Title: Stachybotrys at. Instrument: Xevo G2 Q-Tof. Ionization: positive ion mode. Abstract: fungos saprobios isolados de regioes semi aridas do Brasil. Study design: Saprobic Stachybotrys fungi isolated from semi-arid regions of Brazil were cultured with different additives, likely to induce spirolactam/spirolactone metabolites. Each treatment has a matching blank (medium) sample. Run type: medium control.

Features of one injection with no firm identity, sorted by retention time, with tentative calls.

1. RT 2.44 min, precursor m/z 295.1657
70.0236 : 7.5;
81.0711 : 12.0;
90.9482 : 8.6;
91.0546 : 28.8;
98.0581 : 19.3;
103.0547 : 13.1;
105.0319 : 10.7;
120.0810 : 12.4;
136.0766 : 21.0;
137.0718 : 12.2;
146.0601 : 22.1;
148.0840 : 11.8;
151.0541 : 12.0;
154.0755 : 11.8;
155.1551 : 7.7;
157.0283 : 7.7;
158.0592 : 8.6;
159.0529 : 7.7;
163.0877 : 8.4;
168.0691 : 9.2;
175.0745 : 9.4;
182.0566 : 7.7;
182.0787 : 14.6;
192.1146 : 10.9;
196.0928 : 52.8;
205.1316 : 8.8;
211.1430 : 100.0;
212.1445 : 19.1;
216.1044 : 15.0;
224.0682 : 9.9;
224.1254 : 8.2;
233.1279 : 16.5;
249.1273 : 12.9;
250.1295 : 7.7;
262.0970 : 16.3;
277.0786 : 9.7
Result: Ion C13H24N2NaO4+, likely [M+Na]+ of C13H24N2O4; structure open. Class: Carboxylic acids and derivatives. Another ion of the same compound would help confirm this. (p = 0.88)

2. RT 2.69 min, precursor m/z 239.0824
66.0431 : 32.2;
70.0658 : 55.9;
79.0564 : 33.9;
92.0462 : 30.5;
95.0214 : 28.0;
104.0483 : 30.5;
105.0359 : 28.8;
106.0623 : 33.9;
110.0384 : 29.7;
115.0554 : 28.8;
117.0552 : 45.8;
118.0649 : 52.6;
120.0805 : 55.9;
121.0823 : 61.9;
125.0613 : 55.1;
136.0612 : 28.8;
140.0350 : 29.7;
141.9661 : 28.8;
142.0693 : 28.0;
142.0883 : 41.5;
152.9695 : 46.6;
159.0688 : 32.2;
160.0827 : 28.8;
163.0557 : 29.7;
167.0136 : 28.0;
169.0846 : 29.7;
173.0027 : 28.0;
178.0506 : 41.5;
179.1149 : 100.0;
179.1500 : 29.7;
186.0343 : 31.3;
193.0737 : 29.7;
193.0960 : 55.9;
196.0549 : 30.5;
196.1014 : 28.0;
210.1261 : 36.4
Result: Mass differences fit CH2O2 to 193.0737. Best ion formula, uncertain: C12H12N2NaO2+. Another ion of the same compound would help confirm this.

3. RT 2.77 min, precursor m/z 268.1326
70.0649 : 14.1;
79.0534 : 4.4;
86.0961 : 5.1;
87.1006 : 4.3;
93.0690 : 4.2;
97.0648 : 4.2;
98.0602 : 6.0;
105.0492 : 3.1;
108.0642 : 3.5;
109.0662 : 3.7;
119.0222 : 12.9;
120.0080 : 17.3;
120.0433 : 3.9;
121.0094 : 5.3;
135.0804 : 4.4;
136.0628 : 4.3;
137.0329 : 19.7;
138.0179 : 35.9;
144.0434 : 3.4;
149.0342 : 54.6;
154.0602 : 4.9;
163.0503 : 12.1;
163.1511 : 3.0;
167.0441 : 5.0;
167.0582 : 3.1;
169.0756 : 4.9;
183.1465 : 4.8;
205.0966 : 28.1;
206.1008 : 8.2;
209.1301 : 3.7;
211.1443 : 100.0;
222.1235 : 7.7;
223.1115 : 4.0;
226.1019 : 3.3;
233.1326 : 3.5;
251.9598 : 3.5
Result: By mass alone: 98.0602 C5H8NO+, 86.0961 C5H12N+, 70.0649 C4H8N+. Formula: undetermined. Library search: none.

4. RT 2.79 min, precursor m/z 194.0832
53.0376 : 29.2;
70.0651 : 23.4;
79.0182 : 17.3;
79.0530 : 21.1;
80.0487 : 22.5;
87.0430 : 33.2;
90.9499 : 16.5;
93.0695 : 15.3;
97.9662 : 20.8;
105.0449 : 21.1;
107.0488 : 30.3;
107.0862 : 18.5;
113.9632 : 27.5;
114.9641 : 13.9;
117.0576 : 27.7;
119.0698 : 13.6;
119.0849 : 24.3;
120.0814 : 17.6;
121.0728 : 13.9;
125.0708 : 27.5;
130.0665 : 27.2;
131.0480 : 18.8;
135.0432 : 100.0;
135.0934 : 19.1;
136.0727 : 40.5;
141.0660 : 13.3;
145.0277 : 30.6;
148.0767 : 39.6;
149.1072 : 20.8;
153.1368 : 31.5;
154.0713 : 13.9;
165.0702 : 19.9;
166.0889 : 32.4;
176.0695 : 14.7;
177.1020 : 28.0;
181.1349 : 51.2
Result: Mass differences fit H2O to 176.0695, CH2O2 to 148.0767, C2H2O3 to 120.0814. Ion C10H12NO3+, likely [M+H]+ of C10H11NO3; structure open.

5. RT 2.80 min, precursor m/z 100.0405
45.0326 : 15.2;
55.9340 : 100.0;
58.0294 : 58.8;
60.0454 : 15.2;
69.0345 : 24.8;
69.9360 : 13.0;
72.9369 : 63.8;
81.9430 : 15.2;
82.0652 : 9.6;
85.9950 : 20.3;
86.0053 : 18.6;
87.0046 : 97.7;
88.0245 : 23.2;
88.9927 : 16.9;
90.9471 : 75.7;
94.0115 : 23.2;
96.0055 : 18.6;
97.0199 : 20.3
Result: Mass differences fit C2H2O to 58.0294. Best ion formula, uncertain: C4H6NO2+. The call may need more than this one scan. Some main peaks are unassigned, so the spectrum may be mixed.

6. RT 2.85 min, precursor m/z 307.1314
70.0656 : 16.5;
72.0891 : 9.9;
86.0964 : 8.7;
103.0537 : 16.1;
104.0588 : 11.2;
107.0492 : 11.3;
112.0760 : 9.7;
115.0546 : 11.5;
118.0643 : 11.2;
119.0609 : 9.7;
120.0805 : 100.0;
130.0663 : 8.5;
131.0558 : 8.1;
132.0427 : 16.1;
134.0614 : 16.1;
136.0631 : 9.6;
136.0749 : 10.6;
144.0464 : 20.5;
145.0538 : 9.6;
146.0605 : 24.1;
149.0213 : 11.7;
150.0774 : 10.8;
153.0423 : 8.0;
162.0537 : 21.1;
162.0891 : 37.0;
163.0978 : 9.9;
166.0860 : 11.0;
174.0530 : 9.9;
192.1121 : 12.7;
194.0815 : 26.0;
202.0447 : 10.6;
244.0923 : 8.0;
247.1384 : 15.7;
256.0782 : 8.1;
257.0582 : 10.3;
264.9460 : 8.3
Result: By mass alone: 120.0805 C8H10N+, 103.0537 C8H7+, 70.0656 C4H8N+. Formula: undetermined. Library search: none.

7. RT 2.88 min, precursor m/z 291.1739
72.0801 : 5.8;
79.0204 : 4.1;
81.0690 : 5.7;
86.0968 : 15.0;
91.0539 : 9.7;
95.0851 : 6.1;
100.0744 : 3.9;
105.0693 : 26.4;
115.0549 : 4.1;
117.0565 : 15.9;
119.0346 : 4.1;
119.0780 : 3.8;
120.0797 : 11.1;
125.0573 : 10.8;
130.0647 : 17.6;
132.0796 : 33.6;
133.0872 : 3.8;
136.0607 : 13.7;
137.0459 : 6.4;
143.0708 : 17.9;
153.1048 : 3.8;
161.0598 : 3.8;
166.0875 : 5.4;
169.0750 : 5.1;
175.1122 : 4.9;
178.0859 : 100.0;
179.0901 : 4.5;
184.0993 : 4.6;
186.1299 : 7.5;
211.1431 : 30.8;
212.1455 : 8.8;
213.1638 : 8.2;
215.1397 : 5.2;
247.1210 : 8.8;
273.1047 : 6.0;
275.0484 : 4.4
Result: Best ion formula, uncertain: C16H23N2O3+. (p = 0.51)

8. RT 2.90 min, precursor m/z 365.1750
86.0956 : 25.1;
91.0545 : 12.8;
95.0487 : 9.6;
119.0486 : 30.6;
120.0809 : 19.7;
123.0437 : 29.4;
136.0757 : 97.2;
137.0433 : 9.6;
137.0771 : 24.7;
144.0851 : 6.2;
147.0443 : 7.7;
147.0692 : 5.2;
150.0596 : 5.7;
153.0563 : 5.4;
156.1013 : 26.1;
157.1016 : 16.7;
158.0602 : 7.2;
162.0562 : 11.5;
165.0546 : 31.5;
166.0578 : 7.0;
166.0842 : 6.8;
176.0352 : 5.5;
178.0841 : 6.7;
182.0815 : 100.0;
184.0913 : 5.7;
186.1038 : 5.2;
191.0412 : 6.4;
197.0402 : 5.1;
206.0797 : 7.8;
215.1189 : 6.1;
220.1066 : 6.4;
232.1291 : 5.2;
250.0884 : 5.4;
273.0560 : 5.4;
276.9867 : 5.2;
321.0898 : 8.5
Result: Ion C18H25N2O6+, likely [M+H]+ of C18H24N2O6; structure open. Class: Carboxylic acids and derivatives. (p = 0.81)

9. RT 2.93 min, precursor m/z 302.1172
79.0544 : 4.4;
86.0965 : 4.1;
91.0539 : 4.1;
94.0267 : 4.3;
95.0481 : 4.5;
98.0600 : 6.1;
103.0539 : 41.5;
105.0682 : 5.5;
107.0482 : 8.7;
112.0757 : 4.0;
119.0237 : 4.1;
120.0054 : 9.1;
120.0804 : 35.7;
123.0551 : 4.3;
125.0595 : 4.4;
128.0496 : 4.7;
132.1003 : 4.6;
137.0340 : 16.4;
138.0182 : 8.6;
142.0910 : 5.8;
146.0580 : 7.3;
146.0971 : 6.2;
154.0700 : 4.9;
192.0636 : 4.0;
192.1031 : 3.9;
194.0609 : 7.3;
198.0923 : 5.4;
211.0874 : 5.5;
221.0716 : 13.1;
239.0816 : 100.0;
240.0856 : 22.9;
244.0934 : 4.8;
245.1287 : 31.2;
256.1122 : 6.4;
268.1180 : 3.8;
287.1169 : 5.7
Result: By mass alone: 146.0971 C10H12N+, 120.0804 C8H10N+, 103.0539 C8H7+. Tentative formulas, best first: C15H16N3O4+ 0.58. Top candidate: [M+H]+ of C15H15N3O4. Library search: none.

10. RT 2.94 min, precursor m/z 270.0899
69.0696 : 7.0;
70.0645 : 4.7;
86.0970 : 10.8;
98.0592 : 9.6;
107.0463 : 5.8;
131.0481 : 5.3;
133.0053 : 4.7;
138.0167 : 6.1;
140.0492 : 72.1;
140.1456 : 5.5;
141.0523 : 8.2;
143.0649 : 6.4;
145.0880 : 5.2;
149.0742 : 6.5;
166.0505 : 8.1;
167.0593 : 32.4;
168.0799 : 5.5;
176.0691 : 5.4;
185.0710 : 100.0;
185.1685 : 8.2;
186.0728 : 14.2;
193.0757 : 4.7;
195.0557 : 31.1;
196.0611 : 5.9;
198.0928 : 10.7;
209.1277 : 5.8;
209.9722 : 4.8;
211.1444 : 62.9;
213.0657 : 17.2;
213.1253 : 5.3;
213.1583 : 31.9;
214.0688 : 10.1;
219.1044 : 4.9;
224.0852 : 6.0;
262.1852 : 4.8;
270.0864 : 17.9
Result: Mass differences fit C2H5NO2 to 195.0557. Best ion formula, uncertain: C14H12N3O3+. (p = 0.59)

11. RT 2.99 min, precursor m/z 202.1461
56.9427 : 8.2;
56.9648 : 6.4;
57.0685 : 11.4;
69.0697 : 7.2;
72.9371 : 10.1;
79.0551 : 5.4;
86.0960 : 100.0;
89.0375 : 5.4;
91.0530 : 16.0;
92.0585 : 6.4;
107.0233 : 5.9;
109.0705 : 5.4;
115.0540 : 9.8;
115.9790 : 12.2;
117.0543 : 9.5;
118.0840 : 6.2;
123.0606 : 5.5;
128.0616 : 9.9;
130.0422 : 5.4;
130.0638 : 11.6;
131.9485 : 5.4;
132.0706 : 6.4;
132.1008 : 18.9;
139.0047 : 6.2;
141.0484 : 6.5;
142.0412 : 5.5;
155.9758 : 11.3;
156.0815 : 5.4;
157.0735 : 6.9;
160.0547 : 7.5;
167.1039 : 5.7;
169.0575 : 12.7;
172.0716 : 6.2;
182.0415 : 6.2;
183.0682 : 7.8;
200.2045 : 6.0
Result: Ion C10H20NO3+, likely [M+H]+ of C10H19NO3; structure open. Class: Carboxylic acids and derivatives. (p = 0.80).
Structure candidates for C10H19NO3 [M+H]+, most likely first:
3-methyl-2-(2-methylpropanoylamino)pentanoic acid, CCC(C)C(NC(=O)C(C)C)C(=O)O 0.09
C4:0 N-Acyl Leucine, CCCC(=O)NC(CC(C)C)C(=O)O 0.07
none of these 0.84

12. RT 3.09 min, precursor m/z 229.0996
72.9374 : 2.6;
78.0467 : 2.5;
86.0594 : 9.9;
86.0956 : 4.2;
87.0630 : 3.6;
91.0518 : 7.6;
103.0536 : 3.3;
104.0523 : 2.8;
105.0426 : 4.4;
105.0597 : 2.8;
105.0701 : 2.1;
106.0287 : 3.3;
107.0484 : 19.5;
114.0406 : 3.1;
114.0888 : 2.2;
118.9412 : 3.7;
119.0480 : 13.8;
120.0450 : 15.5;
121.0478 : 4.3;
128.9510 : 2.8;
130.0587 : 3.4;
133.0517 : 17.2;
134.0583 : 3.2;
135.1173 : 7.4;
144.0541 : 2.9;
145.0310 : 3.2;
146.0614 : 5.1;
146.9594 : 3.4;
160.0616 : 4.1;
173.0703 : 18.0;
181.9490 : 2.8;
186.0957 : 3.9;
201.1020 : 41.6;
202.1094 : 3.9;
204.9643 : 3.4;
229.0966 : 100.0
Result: Mass differences fit CO to 201.1020. Ion C13H13N2O2+, likely [M+H]+ of C13H12N2O2; structure open. (p = 0.82)

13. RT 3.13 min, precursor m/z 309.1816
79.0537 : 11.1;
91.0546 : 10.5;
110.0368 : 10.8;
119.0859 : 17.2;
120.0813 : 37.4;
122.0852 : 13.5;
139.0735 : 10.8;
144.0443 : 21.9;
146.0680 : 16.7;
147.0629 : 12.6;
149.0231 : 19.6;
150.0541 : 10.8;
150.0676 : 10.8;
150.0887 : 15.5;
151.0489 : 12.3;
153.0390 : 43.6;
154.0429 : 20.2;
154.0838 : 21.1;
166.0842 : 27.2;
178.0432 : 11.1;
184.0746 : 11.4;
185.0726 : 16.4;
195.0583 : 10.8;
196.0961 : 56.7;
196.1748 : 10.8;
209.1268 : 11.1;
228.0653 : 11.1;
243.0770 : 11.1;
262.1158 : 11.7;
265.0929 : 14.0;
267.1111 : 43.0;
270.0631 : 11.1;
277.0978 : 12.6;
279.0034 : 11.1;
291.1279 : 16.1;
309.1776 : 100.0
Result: By mass alone: 120.0813 C8H10N+, 119.0859 C9H11+, 79.0537 C6H7+. Formula: undetermined. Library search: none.

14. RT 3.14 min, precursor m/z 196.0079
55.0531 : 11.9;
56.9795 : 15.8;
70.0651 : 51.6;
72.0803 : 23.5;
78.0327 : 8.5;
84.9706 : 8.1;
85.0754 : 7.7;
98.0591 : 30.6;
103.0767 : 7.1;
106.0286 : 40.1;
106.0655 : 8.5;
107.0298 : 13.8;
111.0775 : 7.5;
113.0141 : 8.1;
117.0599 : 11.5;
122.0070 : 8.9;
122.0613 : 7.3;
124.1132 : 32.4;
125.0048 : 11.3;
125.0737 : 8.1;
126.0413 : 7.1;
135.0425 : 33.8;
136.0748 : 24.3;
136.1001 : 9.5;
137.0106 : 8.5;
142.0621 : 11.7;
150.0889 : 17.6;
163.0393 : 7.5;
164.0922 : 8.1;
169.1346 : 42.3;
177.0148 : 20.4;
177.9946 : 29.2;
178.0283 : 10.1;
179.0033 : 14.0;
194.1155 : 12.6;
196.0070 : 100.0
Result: Mass differences fit H2O to 177.9946. Best ion formula, uncertain: C8H6NO3S+. Some main peaks are unassigned, so the spectrum may be mixed.

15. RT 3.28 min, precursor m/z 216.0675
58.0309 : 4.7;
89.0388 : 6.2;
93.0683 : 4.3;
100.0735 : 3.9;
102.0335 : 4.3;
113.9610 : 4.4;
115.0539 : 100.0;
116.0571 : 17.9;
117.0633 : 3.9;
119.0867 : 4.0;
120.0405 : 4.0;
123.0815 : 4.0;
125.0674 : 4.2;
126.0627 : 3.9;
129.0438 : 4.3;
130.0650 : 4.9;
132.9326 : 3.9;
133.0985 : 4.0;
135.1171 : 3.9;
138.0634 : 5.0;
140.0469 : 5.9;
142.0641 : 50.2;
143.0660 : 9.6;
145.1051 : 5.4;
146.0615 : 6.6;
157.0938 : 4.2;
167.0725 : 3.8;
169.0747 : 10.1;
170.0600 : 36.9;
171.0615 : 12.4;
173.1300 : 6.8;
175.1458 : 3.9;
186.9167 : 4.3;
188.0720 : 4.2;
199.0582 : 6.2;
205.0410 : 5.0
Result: Mass differences fit CH2O2 to 170.0600, C2H2O3 to 142.0641. Ion C12H10NO3+, likely [M+H]+ of C12H9NO3; structure open. (p = 0.85)

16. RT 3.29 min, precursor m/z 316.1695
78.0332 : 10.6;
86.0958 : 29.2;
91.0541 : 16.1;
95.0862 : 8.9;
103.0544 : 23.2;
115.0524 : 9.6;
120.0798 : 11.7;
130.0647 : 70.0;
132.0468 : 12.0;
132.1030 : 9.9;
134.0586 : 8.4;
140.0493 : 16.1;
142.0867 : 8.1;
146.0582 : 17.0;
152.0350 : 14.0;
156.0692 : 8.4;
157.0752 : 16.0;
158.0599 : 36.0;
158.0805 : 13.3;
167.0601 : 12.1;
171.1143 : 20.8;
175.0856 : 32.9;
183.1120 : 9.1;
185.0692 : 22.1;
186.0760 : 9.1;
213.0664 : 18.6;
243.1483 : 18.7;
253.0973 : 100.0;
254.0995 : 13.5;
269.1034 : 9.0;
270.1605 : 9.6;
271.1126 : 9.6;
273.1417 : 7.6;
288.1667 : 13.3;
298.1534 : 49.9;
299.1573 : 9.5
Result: Tentatively CC(C)CC1NC(=O)C2CC3(O)c4ccccc4NC3N2C1=O or a related isomer (C17H21N3O3, [M+H]+). (p = 0.52).
Structure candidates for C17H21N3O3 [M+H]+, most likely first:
CC(C)CC1NC(=O)C2CC3(O)c4ccccc4NC3N2C1=O 0.52
CCC(C)C1NC(=O)C2CC3(O)c4ccccc4NC3N2C1=O (in silico) 0.05
none of these 0.43
